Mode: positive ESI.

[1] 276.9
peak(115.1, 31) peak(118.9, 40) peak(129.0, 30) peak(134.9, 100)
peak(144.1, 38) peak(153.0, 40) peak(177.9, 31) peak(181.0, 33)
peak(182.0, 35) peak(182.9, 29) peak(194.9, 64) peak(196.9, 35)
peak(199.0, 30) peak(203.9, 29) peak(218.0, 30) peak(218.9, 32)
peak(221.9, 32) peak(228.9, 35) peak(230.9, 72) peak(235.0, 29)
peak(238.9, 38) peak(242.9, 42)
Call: Reads as inorganic or metal-containing ion. (p = 0.65). Retention time: 70 s.

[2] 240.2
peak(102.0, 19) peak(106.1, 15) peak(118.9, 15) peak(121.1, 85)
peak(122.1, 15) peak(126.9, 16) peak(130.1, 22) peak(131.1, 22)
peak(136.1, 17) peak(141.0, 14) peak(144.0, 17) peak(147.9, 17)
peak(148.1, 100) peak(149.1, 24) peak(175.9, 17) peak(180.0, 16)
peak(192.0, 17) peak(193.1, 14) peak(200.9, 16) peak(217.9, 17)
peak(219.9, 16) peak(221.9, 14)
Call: Composition C13H22NO3+; not identified further. A better scan would help confirm this. Retention time: 70 s.

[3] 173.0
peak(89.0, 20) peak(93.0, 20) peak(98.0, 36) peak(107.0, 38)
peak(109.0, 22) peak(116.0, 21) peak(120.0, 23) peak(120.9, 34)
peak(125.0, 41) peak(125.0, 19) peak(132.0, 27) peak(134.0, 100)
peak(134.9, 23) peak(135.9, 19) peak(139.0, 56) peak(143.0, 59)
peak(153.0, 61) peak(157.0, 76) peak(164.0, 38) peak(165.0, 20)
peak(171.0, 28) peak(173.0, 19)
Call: Reads as inorganic or metal-containing ion. (p = 0.65). Retention time: 72 s.

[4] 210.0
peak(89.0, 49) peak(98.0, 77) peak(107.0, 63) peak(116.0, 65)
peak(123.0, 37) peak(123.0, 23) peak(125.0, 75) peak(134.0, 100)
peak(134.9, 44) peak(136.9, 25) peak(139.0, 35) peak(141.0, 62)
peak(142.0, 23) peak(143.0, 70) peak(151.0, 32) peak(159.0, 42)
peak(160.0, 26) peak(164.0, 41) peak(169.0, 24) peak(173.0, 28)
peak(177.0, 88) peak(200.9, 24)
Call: Reads as inorganic or metal-containing ion. (p = 0.65). Retention time: 75 s.

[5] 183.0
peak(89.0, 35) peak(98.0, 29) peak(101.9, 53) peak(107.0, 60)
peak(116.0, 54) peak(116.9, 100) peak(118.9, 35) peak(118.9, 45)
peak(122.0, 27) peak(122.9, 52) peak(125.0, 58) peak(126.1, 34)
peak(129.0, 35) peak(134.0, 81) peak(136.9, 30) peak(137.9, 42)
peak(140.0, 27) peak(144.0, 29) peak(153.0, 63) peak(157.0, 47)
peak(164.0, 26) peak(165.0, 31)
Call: Reads as inorganic or metal-containing ion. (p = 0.65). Retention time: 77 s.

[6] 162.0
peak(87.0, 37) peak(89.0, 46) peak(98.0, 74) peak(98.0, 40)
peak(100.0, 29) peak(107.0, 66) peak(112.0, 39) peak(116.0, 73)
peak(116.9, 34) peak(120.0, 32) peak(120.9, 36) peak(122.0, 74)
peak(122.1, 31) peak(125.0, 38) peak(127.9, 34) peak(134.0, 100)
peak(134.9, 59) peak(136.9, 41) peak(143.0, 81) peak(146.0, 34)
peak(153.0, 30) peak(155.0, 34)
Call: Reads as inorganic or metal-containing ion. (p = 0.65). Retention time: 77 s.

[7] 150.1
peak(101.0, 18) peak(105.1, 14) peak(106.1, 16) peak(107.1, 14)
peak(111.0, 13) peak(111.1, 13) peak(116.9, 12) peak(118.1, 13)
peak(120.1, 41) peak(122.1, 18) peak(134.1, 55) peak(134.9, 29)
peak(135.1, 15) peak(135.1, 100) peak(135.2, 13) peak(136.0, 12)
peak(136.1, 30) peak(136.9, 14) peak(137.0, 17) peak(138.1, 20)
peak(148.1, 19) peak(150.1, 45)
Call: Composition C10H16N+; not identified further. A better scan would help confirm this. Retention time: 78 s.

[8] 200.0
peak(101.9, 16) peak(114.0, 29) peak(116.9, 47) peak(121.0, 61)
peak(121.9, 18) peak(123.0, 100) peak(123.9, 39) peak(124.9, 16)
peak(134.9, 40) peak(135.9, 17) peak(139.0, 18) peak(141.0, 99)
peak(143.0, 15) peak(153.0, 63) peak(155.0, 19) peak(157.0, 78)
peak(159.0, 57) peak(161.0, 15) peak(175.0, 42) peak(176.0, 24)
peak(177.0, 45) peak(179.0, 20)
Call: Reads as inorganic or metal-containing ion. (p = 0.65). Retention time: 80 s.

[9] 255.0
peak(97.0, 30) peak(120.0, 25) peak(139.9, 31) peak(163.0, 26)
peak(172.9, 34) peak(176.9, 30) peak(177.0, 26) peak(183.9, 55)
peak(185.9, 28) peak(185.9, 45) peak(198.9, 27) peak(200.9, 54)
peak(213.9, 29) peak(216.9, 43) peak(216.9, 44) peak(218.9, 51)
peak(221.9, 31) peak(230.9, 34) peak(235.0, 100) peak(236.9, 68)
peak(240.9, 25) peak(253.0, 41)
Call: Reads as inorganic or metal-containing ion. (p = 0.65). Retention time: 82 s.

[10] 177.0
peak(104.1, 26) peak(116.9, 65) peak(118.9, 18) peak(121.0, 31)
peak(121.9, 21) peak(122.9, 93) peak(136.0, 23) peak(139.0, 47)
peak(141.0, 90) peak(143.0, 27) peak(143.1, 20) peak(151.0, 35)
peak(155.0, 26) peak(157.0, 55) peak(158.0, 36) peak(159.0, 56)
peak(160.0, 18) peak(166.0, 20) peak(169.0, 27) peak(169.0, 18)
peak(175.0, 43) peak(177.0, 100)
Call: Reads as inorganic or metal-containing ion. (p = 0.65). Retention time: 83 s.

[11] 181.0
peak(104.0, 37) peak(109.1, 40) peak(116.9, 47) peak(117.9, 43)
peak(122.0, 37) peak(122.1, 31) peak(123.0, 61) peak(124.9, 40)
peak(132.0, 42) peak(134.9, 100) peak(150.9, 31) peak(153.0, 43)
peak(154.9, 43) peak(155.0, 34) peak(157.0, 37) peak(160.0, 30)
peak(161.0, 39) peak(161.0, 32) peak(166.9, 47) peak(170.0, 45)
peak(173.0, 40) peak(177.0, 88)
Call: Reads as inorganic or metal-containing ion. (p = 0.65). Retention time: 86 s.

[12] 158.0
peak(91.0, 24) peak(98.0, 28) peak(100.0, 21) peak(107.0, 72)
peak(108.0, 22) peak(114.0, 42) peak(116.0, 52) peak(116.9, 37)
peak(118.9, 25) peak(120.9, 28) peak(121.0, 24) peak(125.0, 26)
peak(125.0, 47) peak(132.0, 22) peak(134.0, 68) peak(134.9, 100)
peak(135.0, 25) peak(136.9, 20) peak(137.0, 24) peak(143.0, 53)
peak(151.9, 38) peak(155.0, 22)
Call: Reads as inorganic or metal-containing ion. (p = 0.65). Retention time: 87 s.

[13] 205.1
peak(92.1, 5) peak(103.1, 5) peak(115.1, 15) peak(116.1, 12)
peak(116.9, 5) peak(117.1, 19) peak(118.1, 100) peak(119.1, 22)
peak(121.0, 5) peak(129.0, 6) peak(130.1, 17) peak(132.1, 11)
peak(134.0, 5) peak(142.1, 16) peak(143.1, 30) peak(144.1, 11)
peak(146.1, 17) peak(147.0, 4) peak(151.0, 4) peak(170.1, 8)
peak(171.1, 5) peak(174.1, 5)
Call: C11H13N2O2+; most likely C11H12N2O2 as [M+H]+. No structure assigned. Class: Indoles and derivatives. (p = 0.82). Retention time: 89 s.
Structure candidates for C11H12N2O2 [M+H]+, most likely first: 0.15 Tryptophan, NC(Cc1c[nH]c2ccccc12)C(=O)O; 0.85 not listed

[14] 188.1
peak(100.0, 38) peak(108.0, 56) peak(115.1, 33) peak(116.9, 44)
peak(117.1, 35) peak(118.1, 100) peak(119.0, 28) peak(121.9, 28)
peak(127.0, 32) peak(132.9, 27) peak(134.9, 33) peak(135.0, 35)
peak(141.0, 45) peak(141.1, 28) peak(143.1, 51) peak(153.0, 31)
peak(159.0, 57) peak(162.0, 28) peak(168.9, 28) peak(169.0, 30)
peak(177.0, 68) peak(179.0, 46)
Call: Ion formula probably C11H10NO2+. A better scan would help confirm this. Retention time: 90 s.

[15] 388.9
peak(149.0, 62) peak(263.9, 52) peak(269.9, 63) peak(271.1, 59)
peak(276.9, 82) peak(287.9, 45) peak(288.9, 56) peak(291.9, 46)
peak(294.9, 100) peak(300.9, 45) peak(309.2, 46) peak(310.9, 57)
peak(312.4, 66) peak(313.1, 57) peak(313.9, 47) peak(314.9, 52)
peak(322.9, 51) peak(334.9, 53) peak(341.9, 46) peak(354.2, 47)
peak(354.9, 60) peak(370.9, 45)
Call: Reads as inorganic or metal-containing ion. (p = 0.65). Retention time: 90 s.

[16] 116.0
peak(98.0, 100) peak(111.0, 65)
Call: Reads as inorganic or metal-containing ion. A better scan would help confirm this. (p = 0.76). Retention time: 92 s.

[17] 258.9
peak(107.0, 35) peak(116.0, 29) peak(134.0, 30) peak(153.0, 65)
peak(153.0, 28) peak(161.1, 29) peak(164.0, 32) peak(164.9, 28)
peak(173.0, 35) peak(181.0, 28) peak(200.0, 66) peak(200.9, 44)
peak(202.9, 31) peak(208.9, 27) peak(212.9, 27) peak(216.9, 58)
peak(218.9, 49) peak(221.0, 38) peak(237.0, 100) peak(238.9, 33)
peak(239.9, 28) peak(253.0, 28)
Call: Reads as inorganic or metal-containing ion. (p = 0.65). Retention time: 92 s.

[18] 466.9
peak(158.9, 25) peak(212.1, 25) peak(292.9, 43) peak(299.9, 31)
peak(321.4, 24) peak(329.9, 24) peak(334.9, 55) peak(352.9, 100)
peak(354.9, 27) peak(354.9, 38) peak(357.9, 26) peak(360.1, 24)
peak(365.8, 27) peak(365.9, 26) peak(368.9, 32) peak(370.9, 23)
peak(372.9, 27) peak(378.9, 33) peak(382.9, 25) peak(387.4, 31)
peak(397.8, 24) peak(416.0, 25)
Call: Reads as inorganic or metal-containing ion. (p = 0.65). Retention time: 92 s.

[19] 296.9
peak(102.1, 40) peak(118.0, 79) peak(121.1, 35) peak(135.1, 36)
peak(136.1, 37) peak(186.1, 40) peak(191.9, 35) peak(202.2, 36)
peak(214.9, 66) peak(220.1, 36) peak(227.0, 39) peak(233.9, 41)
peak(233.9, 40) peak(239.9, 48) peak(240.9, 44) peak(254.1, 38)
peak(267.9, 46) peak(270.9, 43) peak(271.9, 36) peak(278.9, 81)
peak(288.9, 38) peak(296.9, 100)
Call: Reads as inorganic or metal-containing ion. (p = 0.65). Retention time: 94 s.

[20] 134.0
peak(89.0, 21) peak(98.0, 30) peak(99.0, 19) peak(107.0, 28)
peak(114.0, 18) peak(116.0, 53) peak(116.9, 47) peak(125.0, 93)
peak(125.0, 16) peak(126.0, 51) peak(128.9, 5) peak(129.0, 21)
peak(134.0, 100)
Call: Reads as inorganic or metal-containing ion. (p = 0.80). Retention time: 96 s.

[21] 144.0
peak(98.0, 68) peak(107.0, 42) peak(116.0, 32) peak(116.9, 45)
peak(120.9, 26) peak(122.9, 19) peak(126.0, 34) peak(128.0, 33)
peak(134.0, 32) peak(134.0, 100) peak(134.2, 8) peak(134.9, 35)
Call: Reads as inorganic or metal-containing ion. (p = 0.80). Retention time: 96 s.

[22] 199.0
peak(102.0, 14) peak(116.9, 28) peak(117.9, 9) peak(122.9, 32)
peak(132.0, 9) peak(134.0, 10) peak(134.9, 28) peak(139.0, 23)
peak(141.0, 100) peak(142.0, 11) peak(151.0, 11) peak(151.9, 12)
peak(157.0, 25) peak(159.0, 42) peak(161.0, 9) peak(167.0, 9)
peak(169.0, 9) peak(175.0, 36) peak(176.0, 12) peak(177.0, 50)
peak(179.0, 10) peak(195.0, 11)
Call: Reads as inorganic or metal-containing ion. (p = 0.80). Retention time: 96 s.

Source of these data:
Organism or sample type: Homo sapiens
Mass spectrometer: maXis
Method: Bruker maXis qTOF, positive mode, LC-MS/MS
Clinical group: cystic fibrosis
Extract: ethyl acetate then methanol
Material: sputum
Data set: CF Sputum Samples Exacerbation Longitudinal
Keywords: cystic fibrosis, sputum
